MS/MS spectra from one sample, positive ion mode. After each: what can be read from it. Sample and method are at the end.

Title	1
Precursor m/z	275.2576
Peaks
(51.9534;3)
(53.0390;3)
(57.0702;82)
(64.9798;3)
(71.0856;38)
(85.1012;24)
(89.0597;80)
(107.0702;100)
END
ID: Likely 2-(2-dodecoxyethoxy)ethanol, CCCCCCCCCCCCOCCOCCO or a close isomer (C16H34O3, [M+H]+). Class: Organooxygen compounds. Retention time: 886 s.
Ranked candidates for C16H34O3 [M+H]+: 2-(2-dodecoxyethoxy)ethanol, CCCCCCCCCCCCOCCOCCO (0.77); other (0.23)

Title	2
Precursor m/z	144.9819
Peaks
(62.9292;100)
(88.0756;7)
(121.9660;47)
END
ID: Reads as inorganic or metal-containing ion. Retention time: 878 s.

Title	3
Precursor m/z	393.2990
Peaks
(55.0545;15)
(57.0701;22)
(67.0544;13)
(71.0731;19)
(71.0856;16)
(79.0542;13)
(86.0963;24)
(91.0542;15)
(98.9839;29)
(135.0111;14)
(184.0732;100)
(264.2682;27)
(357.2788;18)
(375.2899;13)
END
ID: Mass differences fit H2O to 375.2899, 2 H2O to 357.2788. Fragments with one fitting formula: 91.0542 C7H7+, 86.0963 C5H12N+, 79.0542 C6H7+, 71.0856 C5H11+, 67.0544 C5H7+, 57.0701 C4H9+, 55.0545 C4H7+. Commonly read as 91.0542 (benzyl or tropylium), though other structures fit. Retention time: 883 s.

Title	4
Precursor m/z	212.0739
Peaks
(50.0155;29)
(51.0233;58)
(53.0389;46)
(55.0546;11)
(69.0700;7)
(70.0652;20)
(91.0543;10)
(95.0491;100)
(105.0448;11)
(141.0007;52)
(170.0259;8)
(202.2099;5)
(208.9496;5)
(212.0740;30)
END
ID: Peaks explained: 95.0491 C6H7O+, 51.0233 C4H3+. Tentative composition C10H14NO2S+. Retention time: 880 s.
Ranked candidates for C10H13NO2S [M+H]+: 1-(benzenesulfonyl)pyrrolidine, O=S(=O)(c1ccccc1)N1CCCC1 (0.44); other (0.56)

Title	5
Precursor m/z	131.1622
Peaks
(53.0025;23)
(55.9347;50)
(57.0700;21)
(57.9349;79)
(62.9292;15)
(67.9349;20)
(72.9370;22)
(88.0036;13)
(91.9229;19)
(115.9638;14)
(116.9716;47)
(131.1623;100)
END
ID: Reads as inorganic or metal-containing ion. This scan alone may not settle the call. Retention time: 879 s.

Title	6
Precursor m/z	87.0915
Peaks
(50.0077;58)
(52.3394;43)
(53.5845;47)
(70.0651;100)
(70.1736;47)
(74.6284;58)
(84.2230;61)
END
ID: The ion is C4H11N2+. This scan alone may not settle the call. Much of the strong signal is not assigned to this ion. Retention time: 881 s.

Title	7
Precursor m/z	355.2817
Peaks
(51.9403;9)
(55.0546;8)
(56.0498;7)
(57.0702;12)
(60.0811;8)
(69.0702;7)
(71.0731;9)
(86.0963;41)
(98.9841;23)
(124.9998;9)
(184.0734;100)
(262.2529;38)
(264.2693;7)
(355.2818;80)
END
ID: Fragments with one fitting formula: 86.0963 C5H12N+, 69.0702 C5H9+, 60.0811 C3H10N+, 57.0702 C4H9+, 56.0498 C3H6N+, 55.0546 C4H7+. Retention time: 881 s.

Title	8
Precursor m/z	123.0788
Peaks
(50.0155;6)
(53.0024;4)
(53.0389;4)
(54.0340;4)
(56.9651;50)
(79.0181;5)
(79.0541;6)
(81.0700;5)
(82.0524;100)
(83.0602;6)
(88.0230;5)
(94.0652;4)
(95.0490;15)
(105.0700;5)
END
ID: Fragments with one fitting formula: 105.0700 C8H9+, 95.0490 C6H7O+, 83.0602 C4H7N2+, 81.0700 C6H9+, 79.0541 C6H7+. Retention time: 887 s.

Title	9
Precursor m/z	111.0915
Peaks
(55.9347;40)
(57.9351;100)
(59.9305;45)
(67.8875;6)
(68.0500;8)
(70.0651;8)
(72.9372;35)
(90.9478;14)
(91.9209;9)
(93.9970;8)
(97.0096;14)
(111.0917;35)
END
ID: Reads as inorganic or metal-containing ion. Retention time: 882 s.

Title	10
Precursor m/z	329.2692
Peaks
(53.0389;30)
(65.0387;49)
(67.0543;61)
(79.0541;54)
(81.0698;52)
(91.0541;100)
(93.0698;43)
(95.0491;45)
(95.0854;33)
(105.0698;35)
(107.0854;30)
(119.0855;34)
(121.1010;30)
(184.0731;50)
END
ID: Fragments with one fitting formula: 105.0698 C8H9+, 95.0491 C6H7O+, 93.0698 C7H9+, 91.0541 C7H7+, 81.0698 C6H9+, 79.0541 C6H7+, 67.0543 C5H7+, 65.0387 C5H5+. Commonly read as 91.0541 (benzyl or tropylium), though other structures fit. Retention time: 886 s.

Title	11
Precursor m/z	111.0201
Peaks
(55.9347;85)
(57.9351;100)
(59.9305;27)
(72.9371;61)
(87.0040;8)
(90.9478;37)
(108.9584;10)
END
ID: Reads as inorganic or metal-containing ion. Retention time: 877 s.

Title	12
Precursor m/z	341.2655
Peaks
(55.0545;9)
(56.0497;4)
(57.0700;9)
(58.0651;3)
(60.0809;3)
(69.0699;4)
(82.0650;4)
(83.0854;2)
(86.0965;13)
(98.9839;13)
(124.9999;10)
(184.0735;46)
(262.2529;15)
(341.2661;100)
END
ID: Fragments with one fitting formula: 86.0965 C5H12N+, 82.0650 C5H8N+, 69.0699 C5H9+, 60.0809 C3H10N+, 58.0651 C3H8N+, 57.0700 C4H9+, 56.0497 C3H6N+, 55.0545 C4H7+. Retention time: 879 s.

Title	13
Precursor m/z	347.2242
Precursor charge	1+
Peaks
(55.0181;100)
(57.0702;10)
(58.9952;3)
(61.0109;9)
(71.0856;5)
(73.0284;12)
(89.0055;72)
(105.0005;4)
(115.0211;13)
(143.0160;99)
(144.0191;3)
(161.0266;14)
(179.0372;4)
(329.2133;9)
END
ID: [M+H]+ of C18H34O4S; a weak lead is 3-(3-dodecoxy-3-oxopropyl)sulfanylpropanoic acid, CCCCCCCCCCCCOC(=O)CCSCCC(=O)O or something close to it. Class: Carboxylic acids and derivatives. Retention time: 890 s.
Ranked candidates for C18H34O4S [M+H]+: 3-(3-dodecoxy-3-oxopropyl)sulfanylpropanoic acid, CCCCCCCCCCCCOC(=O)CCSCCC(=O)O (0.66); other (0.34)

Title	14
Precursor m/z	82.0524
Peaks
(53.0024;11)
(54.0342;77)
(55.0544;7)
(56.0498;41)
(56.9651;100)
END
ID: Fragments with one fitting formula: 54.0342 C3H4N+. Retention time: 888 s.

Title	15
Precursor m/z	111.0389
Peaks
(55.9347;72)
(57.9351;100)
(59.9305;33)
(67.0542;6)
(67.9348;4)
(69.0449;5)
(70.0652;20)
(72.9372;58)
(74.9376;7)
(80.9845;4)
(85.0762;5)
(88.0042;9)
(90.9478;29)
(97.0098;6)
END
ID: Reads as inorganic or metal-containing ion. Retention time: 883 s.

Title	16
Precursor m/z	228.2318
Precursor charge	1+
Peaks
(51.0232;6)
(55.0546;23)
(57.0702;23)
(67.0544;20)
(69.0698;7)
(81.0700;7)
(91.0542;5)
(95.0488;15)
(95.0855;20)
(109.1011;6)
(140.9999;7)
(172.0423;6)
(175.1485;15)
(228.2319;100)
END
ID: C14H30NO+; most likely C14H29NO as [M+H]+. No structure assigned. Retention time: 883 s.
Ranked candidates for C14H29NO [M+H]+: 14-aminotetradecan-2-one, CC(=O)CCCCCCCCCCCCN (0.06); Tetradecanamide, CCCCCCCCCCCCCC(N)=O (0.04); other (0.90)

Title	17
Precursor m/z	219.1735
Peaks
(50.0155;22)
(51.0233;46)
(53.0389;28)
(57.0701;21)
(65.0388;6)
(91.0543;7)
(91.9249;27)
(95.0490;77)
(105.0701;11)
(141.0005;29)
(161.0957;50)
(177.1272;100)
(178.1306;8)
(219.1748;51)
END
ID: Peaks explained: 177.1272 C12H17O+, 161.0957 C11H13O+, 95.0490 C6H7O+, 51.0233 C4H3+. C15H23O+; most likely C15H22O as [M+H]+. No structure assigned. Retention time: 884 s.

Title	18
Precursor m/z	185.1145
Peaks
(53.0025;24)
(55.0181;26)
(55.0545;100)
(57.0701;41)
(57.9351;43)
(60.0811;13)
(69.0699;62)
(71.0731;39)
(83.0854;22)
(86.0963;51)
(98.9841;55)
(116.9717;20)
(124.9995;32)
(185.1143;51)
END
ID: Fragments with one fitting formula: 60.0811 C3H10N+, 57.0701 C4H9+. Retention time: 886 s.

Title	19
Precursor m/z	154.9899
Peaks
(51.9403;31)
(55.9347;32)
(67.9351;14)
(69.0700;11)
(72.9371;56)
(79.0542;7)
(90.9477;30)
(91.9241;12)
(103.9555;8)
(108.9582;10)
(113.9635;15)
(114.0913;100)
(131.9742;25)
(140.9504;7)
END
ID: Reads as inorganic or metal-containing ion. Retention time: 890 s.

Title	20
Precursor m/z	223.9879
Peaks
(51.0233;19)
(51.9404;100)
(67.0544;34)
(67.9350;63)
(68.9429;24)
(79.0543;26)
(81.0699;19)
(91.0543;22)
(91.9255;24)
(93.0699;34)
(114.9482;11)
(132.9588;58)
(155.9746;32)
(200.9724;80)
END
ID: Reads as inorganic or metal-containing ion. This scan alone may not settle the call. Retention time: 876 s.

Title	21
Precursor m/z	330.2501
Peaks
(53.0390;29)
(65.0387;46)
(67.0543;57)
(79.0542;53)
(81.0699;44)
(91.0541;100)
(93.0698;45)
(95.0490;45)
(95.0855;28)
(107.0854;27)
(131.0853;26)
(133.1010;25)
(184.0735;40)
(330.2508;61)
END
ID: Fragments with one fitting formula: 95.0490 C6H7O+, 93.0698 C7H9+, 91.0541 C7H7+, 81.0699 C6H9+, 79.0542 C6H7+, 67.0543 C5H7+, 65.0387 C5H5+, 53.0390 C4H5+. Commonly read as 91.0541 (benzyl or tropylium), though other structures fit. Retention time: 886 s.

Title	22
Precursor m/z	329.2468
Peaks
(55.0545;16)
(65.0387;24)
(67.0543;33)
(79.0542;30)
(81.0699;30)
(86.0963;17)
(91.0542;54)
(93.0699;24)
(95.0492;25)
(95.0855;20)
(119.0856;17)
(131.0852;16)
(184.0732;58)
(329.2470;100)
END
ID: Fragments with one fitting formula: 95.0855 C7H11+, 95.0492 C6H7O+, 93.0699 C7H9+, 91.0542 C7H7+, 81.0699 C6H9+, 79.0542 C6H7+, 67.0543 C5H7+, 65.0387 C5H5+. Commonly read as 91.0542 (benzyl or tropylium), though other structures fit. Retention time: 885 s.

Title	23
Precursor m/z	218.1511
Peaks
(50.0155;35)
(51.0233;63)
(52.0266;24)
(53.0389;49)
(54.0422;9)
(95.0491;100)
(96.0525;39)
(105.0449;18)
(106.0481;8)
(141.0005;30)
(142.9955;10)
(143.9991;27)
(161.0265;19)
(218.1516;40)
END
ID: Fragments with one fitting formula: 95.0491 C6H7O+, 53.0389 C4H5+, 51.0233 C4H3+. Retention time: 878 s.

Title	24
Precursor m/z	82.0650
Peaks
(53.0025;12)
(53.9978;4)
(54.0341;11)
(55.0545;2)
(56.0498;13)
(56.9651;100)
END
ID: The ion is C5H8N+. Much of the strong signal is not assigned to this ion. Retention time: 883 s.

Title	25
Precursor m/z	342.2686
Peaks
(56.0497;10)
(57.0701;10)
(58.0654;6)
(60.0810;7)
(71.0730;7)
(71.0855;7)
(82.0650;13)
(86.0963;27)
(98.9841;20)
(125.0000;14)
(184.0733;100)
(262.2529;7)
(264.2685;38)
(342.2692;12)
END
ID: Fragments with one fitting formula: 86.0963 C5H12N+, 82.0650 C5H8N+, 71.0855 C5H11+, 60.0810 C3H10N+, 58.0654 C3H8N+, 57.0701 C4H9+, 56.0497 C3H6N+. Retention time: 880 s.

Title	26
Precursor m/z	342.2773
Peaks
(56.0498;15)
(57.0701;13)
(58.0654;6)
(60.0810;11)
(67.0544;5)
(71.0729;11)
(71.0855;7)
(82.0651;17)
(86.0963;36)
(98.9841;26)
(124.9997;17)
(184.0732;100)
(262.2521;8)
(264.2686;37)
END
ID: Fragments with one fitting formula: 86.0963 C5H12N+, 82.0651 C5H8N+, 71.0855 C5H11+, 60.0810 C3H10N+, 58.0654 C3H8N+, 57.0701 C4H9+, 56.0498 C3H6N+. Retention time: 882 s.

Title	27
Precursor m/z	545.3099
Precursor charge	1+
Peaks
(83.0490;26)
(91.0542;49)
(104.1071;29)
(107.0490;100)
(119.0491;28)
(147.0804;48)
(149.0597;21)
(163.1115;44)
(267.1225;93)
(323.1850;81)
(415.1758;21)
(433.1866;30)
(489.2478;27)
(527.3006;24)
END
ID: Assigned ions: 323.1850 C18H27O5+, 267.1225 C14H19O5+, 107.0490 C7H7O+, 91.0542 C7H7+. Tentative composition C31H45O8+. Retention time: 885 s.

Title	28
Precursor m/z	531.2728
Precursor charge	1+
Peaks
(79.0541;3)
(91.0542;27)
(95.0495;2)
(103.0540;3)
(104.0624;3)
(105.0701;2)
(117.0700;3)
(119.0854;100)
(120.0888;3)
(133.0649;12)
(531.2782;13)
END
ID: Formula candidates: C25H43N2O8S+ (91% of fragment height). Fragments with one fitting formula: 119.0854 C9H11+, 91.0542 C7H7+. Commonly read as 91.0542 (benzyl or tropylium), though other structures fit. Retention time: 889 s.

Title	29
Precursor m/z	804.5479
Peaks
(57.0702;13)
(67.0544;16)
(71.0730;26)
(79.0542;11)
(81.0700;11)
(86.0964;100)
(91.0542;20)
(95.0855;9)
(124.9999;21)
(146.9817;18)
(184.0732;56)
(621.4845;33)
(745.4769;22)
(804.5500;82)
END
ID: C46H79NO8P+; most likely C46H78NO8P as [M+H]+. No structure assigned. Class: Glycerophospholipids. This scan alone may not settle the call. Retention time: 879 s.

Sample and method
Organism or sample type: Homo sapiens
Acquired on: Q Exactive
Material: plasma
Clinical group: first episode psychosis
Dataset: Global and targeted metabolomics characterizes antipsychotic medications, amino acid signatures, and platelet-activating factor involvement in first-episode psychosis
